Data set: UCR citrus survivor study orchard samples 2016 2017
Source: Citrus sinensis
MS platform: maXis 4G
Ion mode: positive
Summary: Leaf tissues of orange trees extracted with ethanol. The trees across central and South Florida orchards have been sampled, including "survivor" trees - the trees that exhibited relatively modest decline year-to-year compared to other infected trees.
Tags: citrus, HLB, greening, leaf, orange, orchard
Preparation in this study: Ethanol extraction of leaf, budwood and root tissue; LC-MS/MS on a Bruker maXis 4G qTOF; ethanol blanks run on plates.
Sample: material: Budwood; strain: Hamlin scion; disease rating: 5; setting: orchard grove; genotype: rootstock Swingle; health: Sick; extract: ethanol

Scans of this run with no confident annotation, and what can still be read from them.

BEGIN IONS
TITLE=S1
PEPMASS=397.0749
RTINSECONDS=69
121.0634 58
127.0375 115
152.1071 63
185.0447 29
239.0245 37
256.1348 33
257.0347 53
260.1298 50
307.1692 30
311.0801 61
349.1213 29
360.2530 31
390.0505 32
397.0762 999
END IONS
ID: Tentative composition C15H18NaO11+. This ion alone may not settle the call.

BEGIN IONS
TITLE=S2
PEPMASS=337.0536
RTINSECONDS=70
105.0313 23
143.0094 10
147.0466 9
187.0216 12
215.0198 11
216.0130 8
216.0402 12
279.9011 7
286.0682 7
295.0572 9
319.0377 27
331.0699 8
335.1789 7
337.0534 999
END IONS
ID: The ion is C13H14NaO9+. This ion alone may not settle the call.

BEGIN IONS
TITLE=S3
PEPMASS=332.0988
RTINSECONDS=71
85.0293 66 C4H5O2+
95.0509 70 C6H7O+
105.0336 999 C7H5O+
106.0364 103
123.0462 200
129.0162 66
147.0293 42 C5H7O5+ (loss of C8H11NO4)
149.0618 52
193.0314 44
237.0307 52
251.0514 43
297.0623 416 C13H13O8+ (loss of H2O + NH3)
299.0616 37
332.0975 42 C13H18NO9+ (precursor)
END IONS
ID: Likely formula C13H14O9 ([M+NH4]+, ion C13H18NO9+). A better scan would help confirm this.
Chance of each structure for C13H14O9 [M+NH4]+: 2-benzoyloxy-3,4,5-trihydroxyhexanedioic acid, O=C(OC(C(=O)O)C(O)C(O)C(O)C(=O)O)c1ccccc1 0.45; none of these 0.55

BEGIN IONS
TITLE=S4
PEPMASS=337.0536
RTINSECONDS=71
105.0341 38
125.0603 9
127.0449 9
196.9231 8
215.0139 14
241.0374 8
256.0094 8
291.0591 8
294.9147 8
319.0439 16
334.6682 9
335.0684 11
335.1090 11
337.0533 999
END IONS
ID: The ion is C13H14NaO9+. This ion alone may not settle the call.

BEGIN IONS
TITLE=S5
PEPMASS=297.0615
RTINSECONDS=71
77.0389 74 C6H5+
97.0294 37
105.0338 999 C7H5O+ (loss of C6H8O7)
106.0342 106
121.0611 44
145.0508 41 C6H9O4+ (loss of C7H4O4)
159.0495 58
185.0634 42
212.0937 61
215.0214 38
231.0266 44
260.0517 45
295.0657 52
297.0633 204 C13H13O8+ (precursor)
END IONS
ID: Tentative composition C13H13O8+. A better scan would help confirm this.

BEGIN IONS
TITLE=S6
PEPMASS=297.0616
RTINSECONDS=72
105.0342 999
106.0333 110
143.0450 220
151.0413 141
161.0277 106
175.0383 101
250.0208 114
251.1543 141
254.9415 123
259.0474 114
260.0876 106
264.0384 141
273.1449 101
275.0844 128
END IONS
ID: Tentative composition C13H13O8+. A better scan would help confirm this.

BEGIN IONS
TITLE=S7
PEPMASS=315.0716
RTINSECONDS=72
101.0233 130 C4H5O3+
105.0335 999 C7H5O+
106.0345 51
123.0420 55
147.0248 39
147.0461 58
149.0608 125 C9H9O2+ (loss of C4H6O7)
179.0503 40
189.0386 43 C7H9O6+ (loss of C6H6O3)
193.0410 72
209.0473 39
231.0513 50 C9H11O7+ (loss of C4H4O2)
297.0275 43
297.0616 230 C13H13O8+ (loss of H2O)
END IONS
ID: [M+H]+ of C13H14O9; best candidate, uncertain: 2-benzoyloxy-3,4,5-trihydroxyhexanedioic acid, O=C(OC(C(=O)O)C(O)C(O)C(O)C(=O)O)c1ccccc1.
Chance of each structure for C13H14O9 [M+H]+: 2-benzoyloxy-3,4,5-trihydroxyhexanedioic acid, O=C(OC(C(=O)O)C(O)C(O)C(O)C(=O)O)c1ccccc1 0.59; none of these 0.41

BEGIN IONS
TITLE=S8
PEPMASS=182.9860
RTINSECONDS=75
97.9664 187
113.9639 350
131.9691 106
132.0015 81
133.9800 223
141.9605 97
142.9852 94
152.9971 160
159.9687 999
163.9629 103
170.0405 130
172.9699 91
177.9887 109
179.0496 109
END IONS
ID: Reads as inorganic or metal-containing ion. A better scan would help confirm this.

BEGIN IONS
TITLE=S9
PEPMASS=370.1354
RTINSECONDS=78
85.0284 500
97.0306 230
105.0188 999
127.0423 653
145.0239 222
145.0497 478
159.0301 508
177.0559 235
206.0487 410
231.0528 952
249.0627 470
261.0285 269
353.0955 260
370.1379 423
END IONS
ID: The ion is C13H24NO11+. A better scan would help confirm this.

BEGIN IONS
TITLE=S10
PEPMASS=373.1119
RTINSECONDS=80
145.0305 18
147.0438 19 C9H7O2+
185.0474 14
203.0535 25 C6H12NaO6+ (loss of C8H10O4)
229.0863 17
271.0359 15
287.1096 27 C11H20NaO7+ (loss of C3H2O3)
289.0511 68
327.1668 20
329.1223 180 C13H22NaO8+ (loss of CO2)
331.1126 20
371.1651 44
371.2026 18
373.1116 999 C14H22NaO10+ (precursor)
END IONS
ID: Tentative composition C14H22NaO10+. A better scan would help confirm this.

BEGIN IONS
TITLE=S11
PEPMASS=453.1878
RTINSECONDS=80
160.0462 47
160.0772 262 C10H10NO+
161.0800 45
165.0230 29
177.0574 74
202.0898 45
205.1328 56 C12H17N2O+
261.0403 26 C13H9O6+ (loss of C8H20N2O3)
276.1480 25
277.0006 24
337.0873 22
389.0543 24
451.1683 37
453.1880 999 C21H29N2O9+ (precursor)
END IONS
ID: Likely formula C21H28N2O9 ([M+H]+, ion C21H29N2O9+). A better scan would help confirm this.
Chance of each structure for C21H28N2O9 [M+H]+: CN(C)CCc1c[nH]c2ccc(OC3OC(COC(=O)CC(=O)O)C(O)C(O)C3O)cc12 (in silico) 0.10; CN(C)CCc1c[nH]c2cccc(OC3OC(COC(=O)CC(=O)O)C(O)C(O)C3O)c12 (in silico) 0.05; none of these 0.85

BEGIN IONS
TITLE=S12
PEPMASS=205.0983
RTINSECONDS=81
118.0702 103
132.9804 81
143.0703 84
144.0813 88 C10H10N+ (loss of CH3NO2)
146.0576 375
173.0710 81 C10H9N2O+ (loss of CH4O)
174.0266 73
186.0634 125
188.0704 999 C11H10NO2+ (loss of NH3)
192.0360 114
196.0332 136
196.0569 95
200.9924 77
205.0952 169
END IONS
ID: Likely formula C11H12N2O2 ([M+H]+, ion C11H13N2O2+).
Chance of each structure for C11H12N2O2 [M+H]+: 2-(1H-indol-3-ylmethylamino)acetic acid, O=C(O)CNCc1c[nH]c2ccccc12 0.20; Tryptophan, NC(Cc1c[nH]c2ccccc12)C(=O)O 0.09; none of these 0.71

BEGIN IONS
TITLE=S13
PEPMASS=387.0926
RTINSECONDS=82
145.0285 129 C9H5O2+
146.0339 33
149.0588 32
177.0553 999 C10H9O3+
178.0578 76
387.0923 165 C16H19O11+ (precursor)
END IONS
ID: Likely formula C16H18O11 ([M+H]+, ion C16H19O11+). A better scan would help confirm this.
Chance of each structure for C16H18O11 [M+H]+: O-Feruloylgalactaric acid, COc1cc(C=CC(=O)OC(C(=O)O)C(O)C(O)C(O)C(=O)O)ccc1O 0.26; none of these 0.74

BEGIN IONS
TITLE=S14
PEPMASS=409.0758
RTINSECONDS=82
145.0283 172 C9H5O2+
146.0314 61
177.0556 648 C10H9O3+ feruloyl acylium
179.0675 61 C8H12NaO3+
187.0685 53
199.0407 204 C12H7O3+
233.0269 204 C6H10NaO8+ (loss of C10H8O3)
240.0281 50
247.0162 53
263.0539 59
325.0032 64
364.1297 55
407.1578 81
409.0771 999 C16H18NaO11+ (precursor)
END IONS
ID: [M+Na]+ of C16H18O11, probably O-Feruloylgalactaric acid, COc1cc(C=CC(=O)OC(C(=O)O)C(O)C(O)C(O)C(=O)O)ccc1O. Class: Organooxygen compounds. A better scan would help confirm this.
Chance of each structure for C16H18O11 [M+Na]+: O-Feruloylgalactaric acid, COc1cc(C=CC(=O)OC(C(=O)O)C(O)C(O)C(O)C(=O)O)ccc1O 0.79; none of these 0.21

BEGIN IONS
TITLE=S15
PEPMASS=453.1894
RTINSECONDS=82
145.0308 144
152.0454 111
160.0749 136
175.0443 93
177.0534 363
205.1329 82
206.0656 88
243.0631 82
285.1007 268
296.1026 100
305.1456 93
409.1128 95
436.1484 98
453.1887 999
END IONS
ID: Tentative composition C21H29N2O9+. A better scan would help confirm this.
